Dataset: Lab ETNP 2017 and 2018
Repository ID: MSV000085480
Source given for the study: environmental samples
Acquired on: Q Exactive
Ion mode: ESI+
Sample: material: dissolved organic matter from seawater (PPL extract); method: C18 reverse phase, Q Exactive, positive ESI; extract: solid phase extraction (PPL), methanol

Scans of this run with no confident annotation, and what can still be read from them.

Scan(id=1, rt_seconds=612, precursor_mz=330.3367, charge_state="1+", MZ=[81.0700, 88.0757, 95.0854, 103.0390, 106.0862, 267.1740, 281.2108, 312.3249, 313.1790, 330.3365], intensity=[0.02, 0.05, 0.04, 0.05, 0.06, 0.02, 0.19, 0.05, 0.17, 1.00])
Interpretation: Best ion formula, uncertain: C20H44NO2+.

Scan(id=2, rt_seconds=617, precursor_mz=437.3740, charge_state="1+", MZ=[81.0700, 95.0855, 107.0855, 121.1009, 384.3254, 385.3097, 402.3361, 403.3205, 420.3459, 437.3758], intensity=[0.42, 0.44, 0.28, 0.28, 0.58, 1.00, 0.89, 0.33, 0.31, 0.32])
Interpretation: Mass differences fit NH3 to 420.3459, H2O + NH3 to 402.3361. Candidate ion formulas, none certain: C26H49N2O3+ (81% of fragment height). The first would be C26H48N2O3 as [M+H]+. Assuming C26H49N2O3+: fragment formulas: 420.3459 C26H46NO3+, 402.3361 C26H44NO2+, 384.3254 C26H42NO+, 121.1009 C9H13+, 107.0855 C8H11+, 95.0855 C7H11+, 81.0700 C6H9+. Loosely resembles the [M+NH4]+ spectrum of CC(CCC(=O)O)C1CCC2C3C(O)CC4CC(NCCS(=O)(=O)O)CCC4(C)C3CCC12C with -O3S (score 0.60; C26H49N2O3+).

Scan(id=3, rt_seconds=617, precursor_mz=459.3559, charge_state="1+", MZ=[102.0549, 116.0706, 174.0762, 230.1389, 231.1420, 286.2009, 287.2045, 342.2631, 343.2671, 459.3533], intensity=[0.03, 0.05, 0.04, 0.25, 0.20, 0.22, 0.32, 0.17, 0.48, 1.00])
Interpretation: By mass alone: 116.0706 C5H10NO2+, 102.0549 C4H8NO2+.

Scan(id=4, rt_seconds=620, precursor_mz=309.2057, charge_state="1+", MZ=[85.0286, 85.1013, 89.0598, 90.0630, 115.0387, 151.0964, 152.0996, 175.1118, 221.1163, 253.1427], intensity=[0.20, 0.19, 1.00, 0.31, 0.29, 0.65, 0.41, 0.19, 0.26, 0.35], annotation=["C4H5O2+", "C6H13+", "", "", "C5H7O3+", "C6H15O4+", "", "C12H15O+", "C13H17O3+ (loss of C5H12O)", "C14H21O4+ (loss of C4H8)"])
Interpretation: C18H29O4+; most likely C18H28O4 as [M+H]+. No structure assigned. (p = 0.80)

Scan(id=5, rt_seconds=627, precursor_mz=421.2328, charge_state="1+", MZ=[95.0858, 107.0856, 109.1009, 146.9813, 183.1168, 191.1067, 203.0434, 321.1440, 358.2462, 421.2350], intensity=[0.08, 0.08, 0.08, 0.22, 0.08, 0.07, 0.08, 0.25, 0.07, 1.00], annotation=["C7H11+", "C8H11+", "C8H13+", "C2H5NaO4P+", "C14H15+", "C12H15O2+", "C6H13NaO4P+", "C12H27NaO6P+", "", "C18H39NaO7P+ (precursor)"])
Interpretation: [M+Na]+ of C18H39O7P, probably Tri(butoxyethyl)phosphate, CCCCOCCOP(=O)(OCCOCCCC)OCCOCCCC. Likely class: Organic phosphoric acids and derivatives. (p = 0.87).
Possible structures for C18H39O7P [M+Na]+ (probability): 0.93 Tri(butoxyethyl)phosphate, CCCCOCCOP(=O)(OCCOCCCC)OCCOCCCC; 0.07 other

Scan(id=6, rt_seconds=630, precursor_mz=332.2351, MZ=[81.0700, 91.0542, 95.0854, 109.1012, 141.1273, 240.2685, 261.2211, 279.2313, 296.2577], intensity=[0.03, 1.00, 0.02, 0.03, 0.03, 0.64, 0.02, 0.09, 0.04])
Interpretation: By mass alone: 91.0542 C7H7+. Commonly read as 91.0542 (benzyl or tropylium), though other structures fit. Candidate ion formulas, none certain: C17H35NO3P+ (95% of fragment height).

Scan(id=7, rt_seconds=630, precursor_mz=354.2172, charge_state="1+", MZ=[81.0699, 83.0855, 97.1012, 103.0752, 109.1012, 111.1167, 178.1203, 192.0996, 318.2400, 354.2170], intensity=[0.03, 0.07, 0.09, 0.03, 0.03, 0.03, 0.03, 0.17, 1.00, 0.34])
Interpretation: Mass differences fit HCl to 318.2400. By mass alone: 97.1012 C7H13+, 83.0855 C6H11+.

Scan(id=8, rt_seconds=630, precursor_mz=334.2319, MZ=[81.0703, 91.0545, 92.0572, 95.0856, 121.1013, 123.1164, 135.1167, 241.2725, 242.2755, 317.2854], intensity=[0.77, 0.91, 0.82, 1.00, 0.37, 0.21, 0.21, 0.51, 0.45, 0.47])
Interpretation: By mass alone: 135.1167 C10H15+, 123.1164 C9H15+, 121.1013 C9H13+, 95.0856 C7H11+, 91.0545 C7H7+, 81.0703 C6H9+. Commonly read as 91.0545 (benzyl or tropylium), though other structures fit.

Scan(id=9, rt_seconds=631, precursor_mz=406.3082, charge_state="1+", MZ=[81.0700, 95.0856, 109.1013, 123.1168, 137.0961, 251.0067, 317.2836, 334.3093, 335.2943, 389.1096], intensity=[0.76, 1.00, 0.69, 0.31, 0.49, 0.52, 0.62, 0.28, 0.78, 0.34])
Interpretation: By mass alone: 137.0961 C9H13O+, 123.1168 C9H15+, 109.1013 C8H13+, 95.0856 C7H11+, 81.0700 C6H9+. Candidate ion formulas, none certain: C21H45NO4P+ (81% of fragment height).

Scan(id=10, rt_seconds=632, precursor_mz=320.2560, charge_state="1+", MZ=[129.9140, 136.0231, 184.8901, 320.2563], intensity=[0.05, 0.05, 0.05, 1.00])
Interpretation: Composition C18H35NNaO2+; not identified further. This ion alone may not settle the call.

Scan(id=11, rt_seconds=633, precursor_mz=376.2696, MZ=[83.0857, 97.1012, 111.0804, 125.0961, 139.0754, 153.0909, 157.0862, 189.1122, 203.1278, 345.2280], intensity=[0.33, 0.28, 0.38, 0.54, 0.25, 0.15, 0.19, 1.00, 0.92, 0.17], annotation=["C6H11+", "C7H13+", "C7H11O+", "C8H13O+", "C8H11O2+", "C9H13O2+", "C8H13O3+", "C9H17O4+", "C10H19O4+", "C18H33O6+ (loss of CH5N)"])
Interpretation: C19H38NO6+; most likely C19H34O6 as [M+NH4]+. No structure assigned. (p = 0.88)

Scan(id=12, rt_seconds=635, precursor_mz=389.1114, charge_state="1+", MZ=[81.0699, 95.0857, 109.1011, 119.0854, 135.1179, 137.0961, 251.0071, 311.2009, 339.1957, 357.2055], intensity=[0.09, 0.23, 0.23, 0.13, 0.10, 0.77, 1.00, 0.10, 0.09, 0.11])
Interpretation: By mass alone: 137.0961 C9H13O+, 119.0854 C9H11+, 109.1011 C8H13+, 95.0857 C7H11+, 81.0699 C6H9+. Candidate ion formulas, none certain: C16H22ClN2O7+ (79% of fragment height).

Scan(id=13, rt_seconds=635, precursor_mz=329.2321, charge_state="1+", MZ=[81.0700, 83.0492, 95.0855, 97.0647, 111.0440, 115.0753, 129.0545, 143.0702, 161.0809, 297.2078], intensity=[0.28, 0.21, 0.28, 0.15, 1.00, 0.65, 0.56, 0.51, 0.68, 0.19], annotation=["C6H9+", "C5H7O+", "C7H11+", "C6H9O+", "C6H7O2+", "C6H11O2+", "C6H9O3+", "C7H11O3+", "C7H13O4+", ""])
Interpretation: C18H33O5+; most likely C18H32O5 as [M+H]+. No structure assigned. (p = 0.85)

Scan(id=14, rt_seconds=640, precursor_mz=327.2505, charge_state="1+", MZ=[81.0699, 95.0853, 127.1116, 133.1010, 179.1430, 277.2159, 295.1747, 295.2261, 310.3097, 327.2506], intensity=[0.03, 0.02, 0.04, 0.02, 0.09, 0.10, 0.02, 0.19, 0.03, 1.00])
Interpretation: Composition C17H36NaO4+; not identified further. This ion alone may not settle the call.

Scan(id=15, rt_seconds=641, precursor_mz=634.4525, charge_state="1+", MZ=[97.1012, 111.0804, 125.0961, 143.0703, 189.1120, 203.1277, 415.2324, 429.2473, 443.2636, 585.3271], intensity=[0.34, 0.42, 0.62, 0.30, 0.22, 0.40, 1.00, 0.39, 0.47, 0.22], annotation=["C7H13+", "C7H11O+", "C8H13O+", "C7H11O3+", "C9H17O4+", "C10H19O4+", "", "", "", ""])
Interpretation: C33H64NO10+; most likely C33H60O10 as [M+NH4]+. No structure assigned. (p = 0.91)

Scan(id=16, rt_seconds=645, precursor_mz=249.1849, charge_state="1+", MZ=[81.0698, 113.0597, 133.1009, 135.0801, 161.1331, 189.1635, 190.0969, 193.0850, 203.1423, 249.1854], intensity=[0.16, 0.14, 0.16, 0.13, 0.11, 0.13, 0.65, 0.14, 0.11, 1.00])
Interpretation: Composition C16H25O2+; not identified further. A better scan would help confirm this.

Scan(id=17, rt_seconds=647, precursor_mz=368.3161, charge_state="1+", MZ=[81.0701, 93.0699, 95.0856, 107.0854, 109.1010, 149.1325, 166.1589, 212.1645, 291.1946, 333.2782], intensity=[0.51, 0.39, 0.47, 0.38, 0.41, 0.39, 0.36, 1.00, 0.63, 0.94], annotation=["C6H9+", "C7H9+", "C7H11+", "C8H11+", "C8H13+", "C11H17+", "C11H20N+", "C12H22NO2+", "", "C22H37O2+ (loss of H2O + NH3)"])
Interpretation: A weak lead: FA 20:1 amide of glycine, C22H41NO3, [M+H]+. (p = 0.51)

Scan(id=18, rt_seconds=651, precursor_mz=416.3735, charge_state="1+", MZ=[81.0700, 95.0855, 109.1012, 228.1959, 242.2114, 317.2838, 334.3101, 335.2940, 352.3208, 366.3368], intensity=[0.76, 1.00, 0.59, 0.71, 0.75, 0.34, 0.62, 0.79, 0.37, 0.99], annotation=["C6H9+", "C7H11+", "C8H13+", "C13H26NO2+", "C14H28NO2+", "C22H37O+ (loss of C2H13NO3)", "C22H40NO+ (loss of C2H10O3)", "C22H39O2+ (loss of C2H11NO2)", "C22H42NO2+ (loss of C2H8O2)", "C23H44NO2+ (loss of CH6O2)"])
Interpretation: Best ion formula, uncertain: C24H50NO4+. (p = 0.89)

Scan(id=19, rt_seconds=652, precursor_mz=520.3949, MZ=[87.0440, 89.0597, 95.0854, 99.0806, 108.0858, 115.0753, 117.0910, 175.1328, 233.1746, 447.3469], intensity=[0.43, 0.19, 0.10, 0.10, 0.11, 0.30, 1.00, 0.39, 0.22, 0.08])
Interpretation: By mass alone: 117.0910 C6H13O2+, 115.0753 C6H11O2+, 99.0806 C6H11O+, 95.0854 C7H11+, 89.0597 C4H9O2+, 87.0440 C4H7O2+. Commonly read as 89.0597 (polyethylene glycol unit), though other structures fit. Candidate ion formulas, none certain: C26H54N3O7+ (96% of fragment height).

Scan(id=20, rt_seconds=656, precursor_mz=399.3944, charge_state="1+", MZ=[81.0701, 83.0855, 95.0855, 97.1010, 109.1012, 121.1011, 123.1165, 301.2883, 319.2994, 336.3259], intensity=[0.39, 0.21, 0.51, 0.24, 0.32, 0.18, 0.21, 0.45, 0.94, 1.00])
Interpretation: By mass alone: 123.1165 C9H15+, 121.1011 C9H13+, 109.1012 C8H13+, 97.1010 C7H13+, 95.0855 C7H11+, 83.0855 C6H11+, 81.0701 C6H9+. Candidate ion formulas, none certain: C24H51N2O2+ (80% of fragment height).

Scan(id=21, rt_seconds=659, precursor_mz=309.2419, charge_state="1+", MZ=[81.0700, 93.0699, 95.0491, 95.0855, 107.0853, 133.1012, 147.1171, 151.1118, 161.1327, 277.2159], intensity=[0.26, 0.24, 0.19, 0.22, 0.24, 0.19, 0.18, 0.34, 0.21, 1.00], annotation=["C6H9+", "C7H9+", "C6H7O+", "C7H11+", "C8H11+", "C10H13+", "C11H15+", "C10H15O+", "C12H17+", "C18H29O2+ (loss of CH4O)"])
Interpretation: Likely the lipid FA 18:3;O methyl ester (C19H32O3, [M+H]+). (p = 0.75)

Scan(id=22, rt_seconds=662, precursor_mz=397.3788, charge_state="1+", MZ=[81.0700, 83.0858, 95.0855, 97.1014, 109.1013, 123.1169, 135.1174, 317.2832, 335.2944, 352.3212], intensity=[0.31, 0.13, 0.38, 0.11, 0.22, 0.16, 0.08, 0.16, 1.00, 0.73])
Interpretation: Mass differences fit C2H7N to 352.3212. Candidate ion formulas, none certain: C24H49N2O2+ (76% of fragment height). The first would be C24H48N2O2 as [M+H]+. Assuming C24H49N2O2+: main product ions: 352.3212 C22H42NO2+, 135.1174 C10H15+, 123.1169 C9H15+, 109.1013 C8H13+, 97.1014 C7H13+, 95.0855 C7H11+, 83.0858 C6H11+, 81.0700 C6H9+.

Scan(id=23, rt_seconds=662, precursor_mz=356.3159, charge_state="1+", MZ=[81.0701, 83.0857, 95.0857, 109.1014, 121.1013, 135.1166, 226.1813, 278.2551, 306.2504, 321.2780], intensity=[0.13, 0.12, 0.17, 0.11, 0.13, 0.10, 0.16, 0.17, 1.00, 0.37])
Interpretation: Composition C21H42NO3+; not identified further.

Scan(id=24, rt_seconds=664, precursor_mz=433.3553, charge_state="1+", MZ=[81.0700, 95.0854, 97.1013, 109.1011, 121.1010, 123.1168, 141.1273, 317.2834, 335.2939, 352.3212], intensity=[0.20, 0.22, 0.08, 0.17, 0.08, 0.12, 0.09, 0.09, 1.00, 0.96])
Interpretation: By mass alone: 141.1273 C9H17O+, 123.1168 C9H15+, 121.1010 C9H13+, 109.1011 C8H13+, 97.1013 C7H13+, 95.0854 C7H11+, 81.0700 C6H9+.

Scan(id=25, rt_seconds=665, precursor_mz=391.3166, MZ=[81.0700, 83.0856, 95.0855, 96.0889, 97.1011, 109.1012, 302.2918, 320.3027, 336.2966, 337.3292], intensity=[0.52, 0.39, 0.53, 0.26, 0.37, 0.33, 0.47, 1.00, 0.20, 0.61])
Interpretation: By mass alone: 109.1012 C8H13+, 97.1011 C7H13+, 95.0855 C7H11+, 83.0856 C6H11+, 81.0700 C6H9+.

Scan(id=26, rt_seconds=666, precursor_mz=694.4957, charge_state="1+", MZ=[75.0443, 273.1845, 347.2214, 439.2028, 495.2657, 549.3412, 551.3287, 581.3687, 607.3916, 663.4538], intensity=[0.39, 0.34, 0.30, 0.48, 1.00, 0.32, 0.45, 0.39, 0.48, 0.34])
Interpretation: Mass differences fit CH5N to 663.4538. By mass alone: 75.0443 C3H7O2+.

Scan(id=27, rt_seconds=671, precursor_mz=366.3730, charge_state="1+", MZ=[81.0700, 83.0856, 95.0855, 97.1012, 109.1011, 111.1168, 135.1167, 331.3356, 349.3466, 366.3731], intensity=[0.42, 0.67, 0.49, 0.64, 0.32, 0.32, 0.36, 0.36, 0.55, 1.00], annotation=["C6H9+", "C6H11+", "C7H11+", "C7H13+", "C8H13+", "C8H15+", "C10H15+", "C24H43+ (loss of H2O + NH3)", "C24H45O+ (loss of NH3)", "C24H48NO+ (precursor)"])
Interpretation: C24H48NO+; most likely C24H47NO as [M+H]+. No structure assigned. Likely class: Fatty Acyls. (p = 0.93)

Scan(id=28, rt_seconds=678, precursor_mz=476.3583, charge_state="1+", MZ=[81.0702, 95.0857, 109.1016, 111.0440, 115.0753, 129.0549, 143.0700, 217.1075, 299.2576, 441.3203], intensity=[0.06, 0.15, 0.07, 0.25, 0.07, 0.08, 0.14, 0.08, 1.00, 0.57], annotation=["C6H9+", "C7H11+", "C8H13+", "C6H7O2+", "C6H11O2+", "C6H9O3+", "C7H11O3+", "C10H17O5+", "C18H35O3+", "C25H45O6+ (loss of H2O + NH3)"])
Interpretation: Best ion formula, uncertain: C25H50NO7+.

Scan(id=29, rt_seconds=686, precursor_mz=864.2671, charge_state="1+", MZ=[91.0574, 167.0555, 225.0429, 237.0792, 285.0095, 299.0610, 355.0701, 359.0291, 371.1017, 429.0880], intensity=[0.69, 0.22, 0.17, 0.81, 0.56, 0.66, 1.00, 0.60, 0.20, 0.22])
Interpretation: Reads as siloxane background ion. (p = 0.95)

Scan(id=30, rt_seconds=689, precursor_mz=604.3843, charge_state="1+", MZ=[87.0441, 111.0441, 121.0648, 129.0545, 163.0753, 177.1274, 207.1015, 263.1638, 359.1698, 427.3053], intensity=[0.32, 0.22, 0.16, 0.12, 0.11, 1.00, 0.60, 0.59, 0.10, 0.44], annotation=["C4H7O2+", "C6H7O2+", "C8H9O+", "C6H9O3+", "C10H11O2+", "C12H17O+ from *Cc1cc(C)c(O)c(C(C)(C)C)c1", "C12H15O3+", "C16H23O3+ from *CCOC(=O)CCc1cc(C)c(O)c(C(C)(C)C)c1", "C17H27O8+", "C24H43O6+"])
Interpretation: [M+NH4]+ of C34H50O8, probably Cc1cc(CCC(=O)OCCOCCOCCOC(=O)CCc2cc(C)c(O)c(C(C)(C)C)c2)cc(C(C)(C)C)c1O. Likely class: Benzene and substituted derivatives. (p = 0.81).
Possible structures for C34H50O8 [M+NH4]+ (probability): 0.81 Cc1cc(CCC(=O)OCCOCCOCCOC(=O)CCc2cc(C)c(O)c(C(C)(C)C)c2)cc(C(C)(C)C)c1O; 0.19 other
